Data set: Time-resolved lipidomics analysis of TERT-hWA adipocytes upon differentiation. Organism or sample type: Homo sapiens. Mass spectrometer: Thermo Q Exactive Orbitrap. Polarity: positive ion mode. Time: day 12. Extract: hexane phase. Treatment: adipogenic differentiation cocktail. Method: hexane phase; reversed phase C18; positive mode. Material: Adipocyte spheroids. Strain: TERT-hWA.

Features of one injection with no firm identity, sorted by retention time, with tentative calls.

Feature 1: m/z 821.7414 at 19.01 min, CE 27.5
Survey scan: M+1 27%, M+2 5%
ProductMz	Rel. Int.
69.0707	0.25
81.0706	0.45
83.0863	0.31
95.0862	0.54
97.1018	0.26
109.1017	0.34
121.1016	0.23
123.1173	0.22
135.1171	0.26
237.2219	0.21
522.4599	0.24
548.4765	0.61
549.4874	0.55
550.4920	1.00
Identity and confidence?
Ion formula C51H98NO6+; adduct and structure open. Class: Glycerolipids. The selected precursor is its M+1 isotope peak. Confidence 0.93.

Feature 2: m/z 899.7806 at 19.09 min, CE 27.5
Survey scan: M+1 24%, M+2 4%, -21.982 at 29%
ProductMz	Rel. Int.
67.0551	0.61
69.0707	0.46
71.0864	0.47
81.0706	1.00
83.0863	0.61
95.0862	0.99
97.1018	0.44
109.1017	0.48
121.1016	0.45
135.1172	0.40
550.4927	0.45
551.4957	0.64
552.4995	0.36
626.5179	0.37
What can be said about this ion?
Tentative composition C56H103N2O6+. Another ion of the same compound would help confirm this. Confidence 0.80.
Peak formulas, by exact mass: m/z 626.5179 C40H68NO4+; m/z 552.4995 C34H66NO4+; m/z 551.4957 C37H63N2O+; m/z 135.1172 C10H15+; m/z 121.1016 C9H13+; m/z 109.1017 C8H13+; m/z 97.1018 C7H13+; m/z 95.0862 C7H11+; m/z 83.0863 C6H11+; m/z 81.0706 C6H9+; m/z 71.0864 C5H11+; m/z 69.0707 C5H9+; m/z 67.0551 C5H7+

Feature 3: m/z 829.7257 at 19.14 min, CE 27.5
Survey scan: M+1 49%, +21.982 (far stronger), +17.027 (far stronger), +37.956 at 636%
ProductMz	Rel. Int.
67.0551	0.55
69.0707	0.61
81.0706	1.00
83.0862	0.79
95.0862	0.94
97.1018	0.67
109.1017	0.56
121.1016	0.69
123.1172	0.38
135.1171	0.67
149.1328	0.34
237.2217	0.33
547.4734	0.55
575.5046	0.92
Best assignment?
Ion C53H97O6+, likely [M+H]+ of C53H96O6; structure open. Confidence 0.80.
Peak formulas, by exact mass: m/z 575.5046 C37H67O4+; m/z 547.4734 C35H63O4+; m/z 237.2217 C16H29O+; m/z 149.1328 C11H17+; m/z 135.1171 C10H15+; m/z 123.1172 C9H15+; m/z 121.1016 C9H13+; m/z 109.1017 C8H13+; m/z 97.1018 C7H13+; m/z 95.0862 C7H11+; m/z 83.0862 C6H11+; m/z 81.0706 C6H9+; m/z 69.0707 C5H9+; m/z 67.0551 C5H7+

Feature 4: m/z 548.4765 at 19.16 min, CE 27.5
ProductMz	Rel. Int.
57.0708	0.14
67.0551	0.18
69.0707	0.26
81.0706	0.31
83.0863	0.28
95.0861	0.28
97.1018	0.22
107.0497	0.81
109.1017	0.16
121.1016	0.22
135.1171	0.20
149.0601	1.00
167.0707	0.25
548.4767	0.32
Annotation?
Tentative composition C35H63O4+. The spectrum may be mixed.

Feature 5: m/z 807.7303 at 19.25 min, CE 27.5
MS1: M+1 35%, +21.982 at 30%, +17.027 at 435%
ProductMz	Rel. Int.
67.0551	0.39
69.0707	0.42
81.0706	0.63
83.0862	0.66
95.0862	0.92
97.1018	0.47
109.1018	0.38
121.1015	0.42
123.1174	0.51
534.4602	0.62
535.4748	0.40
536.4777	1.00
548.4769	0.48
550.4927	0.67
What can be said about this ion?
Ion formula C50H96NO6+; adduct and structure open. Class: Glycerolipids. The selected precursor is its M+1 isotope peak. Confidence 0.93.

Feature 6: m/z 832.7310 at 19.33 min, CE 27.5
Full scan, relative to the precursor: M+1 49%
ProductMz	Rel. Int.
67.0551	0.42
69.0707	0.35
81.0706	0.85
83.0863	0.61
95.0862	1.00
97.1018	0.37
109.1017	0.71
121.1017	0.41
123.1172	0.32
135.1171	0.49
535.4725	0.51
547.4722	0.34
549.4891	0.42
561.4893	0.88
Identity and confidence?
Fragments with one fitting formula: 135.1171 C10H15+, 123.1172 C9H15+, 121.1017 C9H13+, 109.1017 C8H13+, 97.1018 C7H13+, 95.0862 C7H11+, 83.0863 C6H11+, 81.0706 C6H9+, 69.0707 C5H9+, 67.0551 C5H7+.

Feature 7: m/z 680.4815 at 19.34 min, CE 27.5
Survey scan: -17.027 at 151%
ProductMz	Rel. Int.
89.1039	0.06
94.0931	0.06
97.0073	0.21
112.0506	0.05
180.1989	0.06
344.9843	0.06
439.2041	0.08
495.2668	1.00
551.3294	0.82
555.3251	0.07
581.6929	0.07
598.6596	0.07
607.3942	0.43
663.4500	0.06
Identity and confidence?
Tentative composition C42H67NO4P+. Class: Organic phosphoric acids and derivatives. Confidence 0.64.
Peak formulas, by exact mass: m/z 607.3942 C38H56O4P+ loss of C4H11N; m/z 551.3294 C34H48O4P+ loss of C8H19N; m/z 495.2668 C30H40O4P+ loss of C12H27N; m/z 439.2041 C26H32O4P+

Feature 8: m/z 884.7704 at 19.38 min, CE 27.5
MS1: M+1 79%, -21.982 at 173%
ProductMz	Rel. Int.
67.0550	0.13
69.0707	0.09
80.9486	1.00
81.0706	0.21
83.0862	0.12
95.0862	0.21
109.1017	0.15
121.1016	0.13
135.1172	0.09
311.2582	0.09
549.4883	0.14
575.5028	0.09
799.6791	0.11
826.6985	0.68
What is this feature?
Tentative composition C56H102NO6+. Confidence 0.86.
Peak formulas, by exact mass: m/z 826.6985 C52H92NO6+ loss of C4H10; m/z 549.4883 C35H65O4+; m/z 311.2582 C19H35O3+; m/z 135.1172 C10H15+; m/z 121.1016 C9H13+; m/z 109.1017 C8H13+; m/z 95.0862 C7H11+; m/z 83.0862 C6H11+; m/z 81.0706 C6H9+; m/z 69.0707 C5H9+; m/z 67.0550 C5H7+

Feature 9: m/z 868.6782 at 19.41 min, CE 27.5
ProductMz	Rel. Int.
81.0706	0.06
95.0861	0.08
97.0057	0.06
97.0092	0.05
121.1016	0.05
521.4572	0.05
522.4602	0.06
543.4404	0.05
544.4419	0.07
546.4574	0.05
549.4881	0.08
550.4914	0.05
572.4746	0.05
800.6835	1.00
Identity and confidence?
Fragments with one fitting formula: 121.1016 C9H13+, 95.0861 C7H11+, 81.0706 C6H9+.

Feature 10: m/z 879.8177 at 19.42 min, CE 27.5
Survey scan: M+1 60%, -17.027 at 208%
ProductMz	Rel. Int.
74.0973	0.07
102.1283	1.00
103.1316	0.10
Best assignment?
Fragments with one fitting formula: 102.1283 C6H16N+, 74.0973 C4H12N+.

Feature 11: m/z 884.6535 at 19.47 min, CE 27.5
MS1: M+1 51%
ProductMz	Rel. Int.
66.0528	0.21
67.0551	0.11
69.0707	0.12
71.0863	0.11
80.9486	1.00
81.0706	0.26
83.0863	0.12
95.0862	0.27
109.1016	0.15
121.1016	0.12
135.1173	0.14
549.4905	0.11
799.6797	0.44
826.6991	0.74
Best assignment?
Fragments with one fitting formula: 135.1173 C10H15+, 121.1016 C9H13+, 109.1016 C8H13+, 95.0862 C7H11+, 83.0863 C6H11+, 81.0706 C6H9+, 71.0863 C5H11+, 69.0707 C5H9+, 67.0551 C5H7+.

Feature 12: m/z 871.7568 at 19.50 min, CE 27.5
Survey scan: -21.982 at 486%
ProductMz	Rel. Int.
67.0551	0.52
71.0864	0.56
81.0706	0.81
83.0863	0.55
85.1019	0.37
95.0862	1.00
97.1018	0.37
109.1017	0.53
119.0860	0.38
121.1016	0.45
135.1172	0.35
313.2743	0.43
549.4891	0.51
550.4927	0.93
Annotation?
Tentative composition C55H100NO6+.

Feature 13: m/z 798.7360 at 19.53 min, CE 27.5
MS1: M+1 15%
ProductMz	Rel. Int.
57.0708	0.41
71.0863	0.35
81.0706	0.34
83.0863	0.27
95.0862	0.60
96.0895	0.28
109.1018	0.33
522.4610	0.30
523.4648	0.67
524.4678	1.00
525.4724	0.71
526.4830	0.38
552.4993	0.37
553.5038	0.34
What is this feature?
Fragments with one fitting formula: 109.1018 C8H13+, 95.0862 C7H11+, 83.0863 C6H11+, 81.0706 C6H9+, 71.0863 C5H11+, 57.0708 C4H9+.

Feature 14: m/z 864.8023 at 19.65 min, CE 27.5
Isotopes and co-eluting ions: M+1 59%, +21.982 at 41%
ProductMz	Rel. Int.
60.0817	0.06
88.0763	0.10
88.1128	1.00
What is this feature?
Tentative composition C54H106NO6+. Class: Glycerolipids. Confidence 0.88.

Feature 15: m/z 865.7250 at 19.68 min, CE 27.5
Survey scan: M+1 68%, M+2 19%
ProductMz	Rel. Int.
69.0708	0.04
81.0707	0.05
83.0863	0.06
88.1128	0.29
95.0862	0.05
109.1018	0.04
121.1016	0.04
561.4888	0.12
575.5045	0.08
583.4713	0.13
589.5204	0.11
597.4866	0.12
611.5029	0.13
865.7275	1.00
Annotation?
Ion formula C54H98NaO6+; adduct and structure open. Class: Glycerolipids. This scan alone may not settle the call. Confidence 0.91.
Peak formulas, by exact mass: m/z 865.7275 C54H98NaO6+ precursor; m/z 611.5029 C38H68NaO4+; m/z 597.4866 C37H66NaO4+; m/z 583.4713 C36H64NaO4+; m/z 121.1016 C9H13+; m/z 109.1018 C8H13+; m/z 95.0862 C7H11+; m/z 83.0863 C6H11+; m/z 81.0707 C6H9+; m/z 69.0708 C5H9+

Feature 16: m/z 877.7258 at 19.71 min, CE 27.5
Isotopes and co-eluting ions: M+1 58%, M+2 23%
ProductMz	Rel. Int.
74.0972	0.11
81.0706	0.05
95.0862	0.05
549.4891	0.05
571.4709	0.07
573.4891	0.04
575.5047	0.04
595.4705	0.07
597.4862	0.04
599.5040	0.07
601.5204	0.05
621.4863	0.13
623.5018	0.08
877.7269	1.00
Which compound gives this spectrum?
Ion C55H98NaO6+, likely [M+Na]+ of C55H98O6; structure open. Class: Glycerolipids. This scan alone may not settle the call. Confidence 0.72.
Peak formulas, by exact mass: m/z 877.7269 C55H98NaO6+ precursor; m/z 623.5018 C39H68NaO4+; m/z 621.4863 C39H66NaO4+; m/z 597.4862 C37H66NaO4+; m/z 595.4705 C37H64NaO4+; m/z 571.4709 C35H64NaO4+; m/z 95.0862 C7H11+; m/z 81.0706 C6H9+

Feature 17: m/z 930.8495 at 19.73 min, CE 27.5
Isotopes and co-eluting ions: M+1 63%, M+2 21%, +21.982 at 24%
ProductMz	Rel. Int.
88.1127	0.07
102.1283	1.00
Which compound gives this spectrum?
Fragments with one fitting formula: 102.1283 C6H16N+, 88.1127 C5H14N+.

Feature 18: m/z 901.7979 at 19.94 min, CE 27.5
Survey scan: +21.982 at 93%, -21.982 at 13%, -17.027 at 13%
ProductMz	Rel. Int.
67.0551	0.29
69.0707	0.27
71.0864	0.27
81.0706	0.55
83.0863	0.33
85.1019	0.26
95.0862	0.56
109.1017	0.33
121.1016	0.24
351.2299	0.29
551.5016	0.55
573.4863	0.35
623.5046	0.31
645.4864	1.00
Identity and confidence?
Tentative composition C56H105N2O6+. Another ion of the same compound would help confirm this. Confidence 0.60.
Peak formulas, by exact mass: m/z 623.5046 C36H67N2O6+; m/z 573.4863 C32H65N2O6+; m/z 351.2299 C19H31N2O4+; m/z 121.1016 C9H13+; m/z 109.1017 C8H13+; m/z 95.0862 C7H11+; m/z 85.1019 C6H13+; m/z 83.0863 C6H11+; m/z 81.0706 C6H9+; m/z 71.0864 C5H11+; m/z 69.0707 C5H9+; m/z 67.0551 C5H7+

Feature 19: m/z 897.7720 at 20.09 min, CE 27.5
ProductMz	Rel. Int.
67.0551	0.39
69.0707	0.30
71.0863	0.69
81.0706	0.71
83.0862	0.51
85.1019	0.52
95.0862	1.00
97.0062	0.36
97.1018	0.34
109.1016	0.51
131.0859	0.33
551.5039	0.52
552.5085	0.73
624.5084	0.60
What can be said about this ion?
Tentative composition C57H102NO6+. The spectrum may be mixed.

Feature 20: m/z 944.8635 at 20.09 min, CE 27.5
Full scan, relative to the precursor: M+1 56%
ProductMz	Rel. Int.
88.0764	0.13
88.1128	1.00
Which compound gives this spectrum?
Tentative composition C60H114NO6+. Confidence 0.82.

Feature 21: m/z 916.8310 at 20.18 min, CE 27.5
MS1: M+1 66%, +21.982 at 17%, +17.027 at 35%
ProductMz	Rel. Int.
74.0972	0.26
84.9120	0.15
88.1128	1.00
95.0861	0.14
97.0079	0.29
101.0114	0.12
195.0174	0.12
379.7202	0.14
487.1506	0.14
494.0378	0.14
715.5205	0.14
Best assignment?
Tentative composition C58H110NO6+. This scan alone may not settle the call. Confidence 0.73.
Peak formulas, by exact mass: m/z 95.0861 C7H11+; m/z 88.1128 C5H14N+; m/z 74.0972 C4H12N+

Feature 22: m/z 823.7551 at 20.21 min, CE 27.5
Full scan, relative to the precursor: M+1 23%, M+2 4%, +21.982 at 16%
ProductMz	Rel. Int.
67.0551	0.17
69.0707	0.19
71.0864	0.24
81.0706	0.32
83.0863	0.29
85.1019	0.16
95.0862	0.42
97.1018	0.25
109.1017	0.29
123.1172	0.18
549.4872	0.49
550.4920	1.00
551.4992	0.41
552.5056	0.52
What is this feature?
Tentative composition C51H100NO6+. The selected precursor is its M+1 isotope peak. Confidence 0.74.

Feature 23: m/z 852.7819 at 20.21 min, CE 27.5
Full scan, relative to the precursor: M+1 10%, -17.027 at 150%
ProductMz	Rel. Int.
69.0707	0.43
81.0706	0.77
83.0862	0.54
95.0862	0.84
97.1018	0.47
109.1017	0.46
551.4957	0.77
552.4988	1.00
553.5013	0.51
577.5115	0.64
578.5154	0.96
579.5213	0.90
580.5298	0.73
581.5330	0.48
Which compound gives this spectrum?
Fragments with one fitting formula: 109.1017 C8H13+, 97.1018 C7H13+, 95.0862 C7H11+, 83.0862 C6H11+, 81.0706 C6H9+, 69.0707 C5H9+.

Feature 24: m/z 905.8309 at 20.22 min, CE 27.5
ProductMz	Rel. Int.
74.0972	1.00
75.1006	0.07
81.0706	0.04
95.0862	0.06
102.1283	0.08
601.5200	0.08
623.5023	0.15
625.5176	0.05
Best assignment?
Tentative composition C56H109N2O6+. Another ion of the same compound would help confirm this. Confidence 0.68. The spectrum may be mixed.
Peak formulas, by exact mass: m/z 625.5176 C36H69N2O6+; m/z 623.5023 C36H67N2O6+; m/z 601.5200 C34H69N2O6+; m/z 102.1283 C6H16N+; m/z 95.0862 C7H11+; m/z 81.0706 C6H9+; m/z 74.0972 C4H12N+

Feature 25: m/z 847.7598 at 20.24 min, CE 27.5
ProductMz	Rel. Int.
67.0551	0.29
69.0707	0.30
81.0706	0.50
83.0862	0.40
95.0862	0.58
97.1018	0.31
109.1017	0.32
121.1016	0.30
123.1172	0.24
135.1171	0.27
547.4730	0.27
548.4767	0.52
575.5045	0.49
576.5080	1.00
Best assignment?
Ion formula C53H100NO6+; adduct and structure open. Class: Glycerolipids. The selected precursor is its M+1 isotope peak. Confidence 0.98.

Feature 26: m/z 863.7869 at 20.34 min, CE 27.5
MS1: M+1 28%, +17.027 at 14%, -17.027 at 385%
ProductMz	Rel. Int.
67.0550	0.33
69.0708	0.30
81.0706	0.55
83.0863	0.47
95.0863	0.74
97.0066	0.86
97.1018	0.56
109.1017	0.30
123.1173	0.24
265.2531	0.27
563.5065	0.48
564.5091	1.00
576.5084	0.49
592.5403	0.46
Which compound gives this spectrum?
Tentative composition C54H104NO6+. Class: Glycerolipids. The selected precursor is its M+1 isotope peak. Confidence 0.87.

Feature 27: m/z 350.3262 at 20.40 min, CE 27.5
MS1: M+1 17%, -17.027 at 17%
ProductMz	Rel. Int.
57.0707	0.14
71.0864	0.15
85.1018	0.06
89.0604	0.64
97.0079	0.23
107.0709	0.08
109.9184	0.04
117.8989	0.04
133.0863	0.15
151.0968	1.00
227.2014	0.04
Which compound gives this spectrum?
Ion C19H44NO4+, likely [M+NH4]+ of C19H40O4; structure open. Class: Organooxygen compounds. Confidence 0.90.
Possible structures for C19H40O4 [M+NH4]+ (probability): 2-[2-(2-tridecoxyethoxy)ethoxy]ethanol, CCCCCCCCCCCCCOCCOCCOCCO, p=49%; 2-[2-(2-tridecan-2-yloxyethoxy)ethoxy]ethanol, CCCCCCCCCCCC(C)OCCOCCOCCO, p=5%; not listed, p=46%
Peak formulas, by exact mass: m/z 151.0968 C6H15O4+ loss of C13H29N; m/z 107.0709 C4H11O3+; m/z 85.1018 C6H13+; m/z 71.0864 C5H11+; m/z 57.0707 C4H9+

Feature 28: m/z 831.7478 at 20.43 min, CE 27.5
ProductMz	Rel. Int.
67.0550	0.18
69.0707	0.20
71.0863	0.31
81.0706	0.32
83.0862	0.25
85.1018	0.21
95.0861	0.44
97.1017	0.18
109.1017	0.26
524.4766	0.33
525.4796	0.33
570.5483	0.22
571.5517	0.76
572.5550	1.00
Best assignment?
Tentative composition C53H99O6+. The spectrum may be mixed.
Peak formulas, by exact mass: m/z 572.5550 C39H72O2+•; m/z 109.1017 C8H13+; m/z 97.1017 C7H13+; m/z 95.0861 C7H11+; m/z 85.1018 C6H13+; m/z 83.0862 C6H11+; m/z 81.0706 C6H9+; m/z 71.0863 C5H11+; m/z 69.0707 C5H9+; m/z 67.0550 C5H7+

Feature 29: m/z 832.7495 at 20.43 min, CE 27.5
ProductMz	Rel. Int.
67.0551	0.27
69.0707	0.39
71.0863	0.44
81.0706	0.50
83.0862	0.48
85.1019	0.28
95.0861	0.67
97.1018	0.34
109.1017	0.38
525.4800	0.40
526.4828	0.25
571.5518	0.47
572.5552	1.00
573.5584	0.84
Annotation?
Tentative composition C53H99O6+. The spectrum may be mixed.
